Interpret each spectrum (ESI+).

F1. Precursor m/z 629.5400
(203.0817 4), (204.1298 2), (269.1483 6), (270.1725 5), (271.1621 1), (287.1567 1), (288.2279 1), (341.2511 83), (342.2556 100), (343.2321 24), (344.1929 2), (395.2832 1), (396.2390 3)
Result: Ion formula probably C41H71O4+. The selected precursor is its M+2 isotope peak. It comes off at 16.8 min.

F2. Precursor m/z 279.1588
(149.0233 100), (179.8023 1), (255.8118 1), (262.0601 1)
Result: C16H23O4+; most likely C16H22O4 as [M+H]+. No structure assigned. Likely class: Benzene and substituted derivatives. Estimated probability 0.79. It comes off at 16.9 min.
Fragment ions: 149.0233: C8H5O3+
Ranked candidates for C16H22O4 [M+H]+: Dibutyl phthalate, CCCCOC(=O)c1ccccc1C(=O)OCCCC 0.27; Diisobutyl phthalate, CC(C)COC(=O)c1ccccc1C(=O)OCC(C)C 0.07; Octyl hydrogen phthalate, CCCCCCCCOC(=O)c1ccccc1C(=O)O 0.07; something else 0.59

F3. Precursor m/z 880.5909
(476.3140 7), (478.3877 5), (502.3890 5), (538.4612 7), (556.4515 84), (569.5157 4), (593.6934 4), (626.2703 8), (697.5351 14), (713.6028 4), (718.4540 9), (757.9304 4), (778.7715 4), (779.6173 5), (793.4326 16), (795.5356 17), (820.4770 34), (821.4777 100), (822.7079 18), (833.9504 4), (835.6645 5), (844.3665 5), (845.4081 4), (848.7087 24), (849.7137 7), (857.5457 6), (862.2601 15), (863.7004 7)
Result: Ion formula probably C45H87NO13P+. This ion alone may not settle the call. Much of the strong signal is not assigned to this ion. It comes off at 17.0 min.

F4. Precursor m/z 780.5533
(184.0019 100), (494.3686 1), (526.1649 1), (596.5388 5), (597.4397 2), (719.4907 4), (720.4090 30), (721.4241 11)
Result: Ion formula probably C44H79NO8P+. This scan alone may not settle the call. It comes off at 17.1 min.

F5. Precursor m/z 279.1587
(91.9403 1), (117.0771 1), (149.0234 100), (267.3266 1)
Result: C16H23O4+; most likely C16H22O4 as [M+H]+. No structure assigned. Likely class: Benzene and substituted derivatives. Estimated probability 0.77. It comes off at 17.2 min.
Fragment ions: 149.0234: C8H5O3+
Ranked candidates for C16H22O4 [M+H]+: Dibutyl phthalate, CCCCOC(=O)c1ccccc1C(=O)OCCCC 0.27; Diisobutyl phthalate, CC(C)COC(=O)c1ccccc1C(=O)OCC(C)C 0.06; Octyl hydrogen phthalate, CCCCCCCCOC(=O)c1ccccc1C(=O)O 0.06; something else 0.61

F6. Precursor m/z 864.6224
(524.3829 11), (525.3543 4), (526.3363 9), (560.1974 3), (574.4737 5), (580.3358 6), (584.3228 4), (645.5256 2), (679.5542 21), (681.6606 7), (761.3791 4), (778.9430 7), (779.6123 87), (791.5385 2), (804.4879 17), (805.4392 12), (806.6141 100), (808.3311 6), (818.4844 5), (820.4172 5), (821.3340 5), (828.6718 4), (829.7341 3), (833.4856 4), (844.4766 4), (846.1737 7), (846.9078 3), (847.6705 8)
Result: Ion formula probably C46H90NO11S+. This scan alone may not settle the call. Estimated probability 0.70. It comes off at 17.3 min.
Fragment ions: 679.5542: C38H79O7S+; 806.6141: C44H88NO9S+ loss of C2H2O2

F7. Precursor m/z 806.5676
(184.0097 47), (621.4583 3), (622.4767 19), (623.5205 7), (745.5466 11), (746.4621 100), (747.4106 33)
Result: Ion formula probably C46H81NO8P+. This scan alone may not settle the call. Much of the strong signal is not assigned to this ion. It comes off at 17.6 min.

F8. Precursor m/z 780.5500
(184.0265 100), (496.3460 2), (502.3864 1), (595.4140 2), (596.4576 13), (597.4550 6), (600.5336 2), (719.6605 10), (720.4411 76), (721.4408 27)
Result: Ion formula probably C44H79NO8P+. Much of the strong signal is not assigned to this ion. It comes off at 17.6 min.

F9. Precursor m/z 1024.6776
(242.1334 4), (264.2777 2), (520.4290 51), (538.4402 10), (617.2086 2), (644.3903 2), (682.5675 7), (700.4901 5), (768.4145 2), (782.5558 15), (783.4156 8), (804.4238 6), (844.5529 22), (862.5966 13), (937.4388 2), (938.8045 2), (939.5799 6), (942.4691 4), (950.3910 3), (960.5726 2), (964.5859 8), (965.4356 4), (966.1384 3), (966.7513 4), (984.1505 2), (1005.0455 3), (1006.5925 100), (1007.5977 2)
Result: Ion formula probably C52H98NO18+. Much of the strong signal is not assigned to this ion. It comes off at 17.7 min.

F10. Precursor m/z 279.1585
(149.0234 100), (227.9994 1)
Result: C16H23O4+; most likely C16H22O4 as [M+H]+. No structure assigned. Likely class: Benzene and substituted derivatives. Estimated probability 0.82. It comes off at 17.9 min.
Fragment ions: 149.0234: C8H5O3+
Ranked candidates for C16H22O4 [M+H]+: Dibutyl phthalate, CCCCOC(=O)c1ccccc1C(=O)OCCCC 0.27; Diisobutyl phthalate, CC(C)COC(=O)c1ccccc1C(=O)OCC(C)C 0.06; Octyl hydrogen phthalate, CCCCCCCCOC(=O)c1ccccc1C(=O)O 0.05; something else 0.62

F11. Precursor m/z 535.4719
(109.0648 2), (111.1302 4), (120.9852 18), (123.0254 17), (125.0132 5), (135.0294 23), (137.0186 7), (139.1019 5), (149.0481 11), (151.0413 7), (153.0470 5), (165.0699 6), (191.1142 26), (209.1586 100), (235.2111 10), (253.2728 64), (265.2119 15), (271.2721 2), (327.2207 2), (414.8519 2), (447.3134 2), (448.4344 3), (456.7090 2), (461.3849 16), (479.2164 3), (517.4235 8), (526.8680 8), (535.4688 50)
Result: Ion formula probably C34H63O4+. This scan alone may not settle the call. Much of the strong signal is not assigned to this ion. It comes off at 18.0 min.

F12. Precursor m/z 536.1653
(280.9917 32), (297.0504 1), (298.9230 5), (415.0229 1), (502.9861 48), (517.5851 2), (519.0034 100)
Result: Likely siloxane background ion. This scan alone may not settle the call. Estimated probability 0.93. It comes off at 18.4 min.

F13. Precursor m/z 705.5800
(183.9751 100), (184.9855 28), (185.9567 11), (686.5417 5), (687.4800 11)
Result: Ion formula probably C40H82O7P+. This scan alone may not settle the call. It comes off at 18.5 min.

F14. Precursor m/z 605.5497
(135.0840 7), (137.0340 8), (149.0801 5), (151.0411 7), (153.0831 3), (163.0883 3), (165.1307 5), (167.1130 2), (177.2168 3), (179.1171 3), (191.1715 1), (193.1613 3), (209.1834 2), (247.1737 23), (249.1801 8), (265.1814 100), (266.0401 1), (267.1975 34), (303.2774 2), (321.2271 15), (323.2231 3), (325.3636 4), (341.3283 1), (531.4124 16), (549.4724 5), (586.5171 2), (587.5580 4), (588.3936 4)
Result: Composition C39H73O4+; not identified further. This scan alone may not settle the call. It comes off at 18.5 min.

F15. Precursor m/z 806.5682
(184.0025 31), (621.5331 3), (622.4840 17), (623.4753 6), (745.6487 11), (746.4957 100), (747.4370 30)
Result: Ion formula probably C46H81NO8P+. Much of the strong signal is not assigned to this ion. It comes off at 18.6 min.

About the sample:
Source: Homo sapiens
Instrument: LTQ Velos ETD
Sample: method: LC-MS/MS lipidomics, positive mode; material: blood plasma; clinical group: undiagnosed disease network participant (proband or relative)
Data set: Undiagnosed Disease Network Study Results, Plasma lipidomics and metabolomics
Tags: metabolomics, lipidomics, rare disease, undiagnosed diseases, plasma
